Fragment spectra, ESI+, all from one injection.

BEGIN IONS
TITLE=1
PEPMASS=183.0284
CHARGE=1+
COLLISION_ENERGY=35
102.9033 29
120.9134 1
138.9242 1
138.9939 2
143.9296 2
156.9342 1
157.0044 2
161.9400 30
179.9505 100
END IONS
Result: Reads as inorganic or metal-containing ion. Confidence 0.65. RT 9.1 min.

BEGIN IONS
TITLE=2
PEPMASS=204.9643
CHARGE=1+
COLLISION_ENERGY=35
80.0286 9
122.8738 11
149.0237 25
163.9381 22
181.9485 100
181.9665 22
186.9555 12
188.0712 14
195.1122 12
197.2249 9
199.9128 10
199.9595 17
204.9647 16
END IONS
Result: Reads as inorganic or metal-containing ion. Confidence 0.80. RT 9.1 min.

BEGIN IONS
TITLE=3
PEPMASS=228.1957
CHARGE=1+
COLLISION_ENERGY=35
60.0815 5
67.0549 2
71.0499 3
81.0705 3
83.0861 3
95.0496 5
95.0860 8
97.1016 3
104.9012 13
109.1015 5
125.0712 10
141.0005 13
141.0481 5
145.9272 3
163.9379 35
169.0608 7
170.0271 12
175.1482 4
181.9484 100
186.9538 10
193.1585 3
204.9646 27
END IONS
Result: Main product ions: 95.0860 C7H11+, 60.0815 C3H10N+. Ion formula probably C13H26NO2+. Much of the strong signal is not assigned to this ion. The spectrum may be mixed. RT 9.1 min.

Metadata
Mass spectrometer: Q Exactive
Latitude and longitude as deposited: 48.15 N, 123.01 W
Time: 12 hours
Setting: Puget Sound seawater, 8 m depth, summer
Method: HILIC positive mode DDA
Material: marine particulate matter on filter
Treatment: 13C7,15N-labelled homarine
Dose: 90 nM
Project: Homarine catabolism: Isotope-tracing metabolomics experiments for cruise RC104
